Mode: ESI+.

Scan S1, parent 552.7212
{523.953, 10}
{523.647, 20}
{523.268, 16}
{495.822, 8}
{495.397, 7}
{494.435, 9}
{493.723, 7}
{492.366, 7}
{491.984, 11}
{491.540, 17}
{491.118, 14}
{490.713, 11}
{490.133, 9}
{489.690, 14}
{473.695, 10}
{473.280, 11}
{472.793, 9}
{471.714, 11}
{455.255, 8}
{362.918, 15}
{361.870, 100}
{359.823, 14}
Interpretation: Reads as inorganic or metal-containing ion. Confidence 0.65. Elutes at 18.4 min.

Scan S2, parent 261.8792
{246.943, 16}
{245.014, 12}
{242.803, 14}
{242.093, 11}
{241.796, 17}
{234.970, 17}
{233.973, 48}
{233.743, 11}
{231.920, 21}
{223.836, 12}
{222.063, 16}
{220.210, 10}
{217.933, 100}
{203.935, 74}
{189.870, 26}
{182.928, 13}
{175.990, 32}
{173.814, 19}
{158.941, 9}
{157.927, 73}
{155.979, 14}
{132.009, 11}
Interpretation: Reads as inorganic or metal-containing ion. Confidence 0.65. Elutes at 18.9 min.

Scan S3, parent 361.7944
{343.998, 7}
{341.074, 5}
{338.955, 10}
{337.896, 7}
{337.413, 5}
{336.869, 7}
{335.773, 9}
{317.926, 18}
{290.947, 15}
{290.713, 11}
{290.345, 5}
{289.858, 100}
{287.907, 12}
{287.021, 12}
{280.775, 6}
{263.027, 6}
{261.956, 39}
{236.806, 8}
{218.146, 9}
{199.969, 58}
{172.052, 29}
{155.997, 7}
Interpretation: Reads as inorganic or metal-containing ion. Confidence 0.65. Elutes at 18.3 min.

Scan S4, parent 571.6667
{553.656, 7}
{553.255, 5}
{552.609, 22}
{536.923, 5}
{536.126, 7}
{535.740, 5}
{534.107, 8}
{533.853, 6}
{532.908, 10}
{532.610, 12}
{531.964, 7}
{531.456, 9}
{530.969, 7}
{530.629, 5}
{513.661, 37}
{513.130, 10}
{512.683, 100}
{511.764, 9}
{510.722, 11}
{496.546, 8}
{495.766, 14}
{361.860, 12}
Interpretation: Reads as inorganic or metal-containing ion. Confidence 0.65. Elutes at 18.8 min.

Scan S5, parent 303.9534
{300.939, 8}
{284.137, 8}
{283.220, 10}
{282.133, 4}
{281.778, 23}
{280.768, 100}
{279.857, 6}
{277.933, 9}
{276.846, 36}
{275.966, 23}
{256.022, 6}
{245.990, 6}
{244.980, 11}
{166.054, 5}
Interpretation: Reads as inorganic or metal-containing ion. Confidence 0.65. Elutes at 18.7 min.

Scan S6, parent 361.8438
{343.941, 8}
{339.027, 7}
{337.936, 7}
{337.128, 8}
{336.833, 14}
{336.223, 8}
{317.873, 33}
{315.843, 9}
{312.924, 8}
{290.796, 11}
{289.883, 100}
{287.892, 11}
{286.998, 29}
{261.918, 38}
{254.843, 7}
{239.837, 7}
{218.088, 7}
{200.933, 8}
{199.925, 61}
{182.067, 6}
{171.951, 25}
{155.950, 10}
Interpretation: Reads as inorganic or metal-containing ion. Confidence 0.65. Elutes at 18.6 min.

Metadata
Species: Fungi
Instrument: amaZon X
Preparation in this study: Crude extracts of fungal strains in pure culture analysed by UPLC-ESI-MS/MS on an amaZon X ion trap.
Study design: Crude extracts of many fungal strains isolated from plant root endosphere were profiled by UPLC-ESI-MS/MS for chemotaxonomy. Each run is a different strain in pure culture.
Method: UPLC-ESI-MS/MS, amaZon X
Setting: root endosphere isolate
Material: crude extract of pure fungal culture
Dataset: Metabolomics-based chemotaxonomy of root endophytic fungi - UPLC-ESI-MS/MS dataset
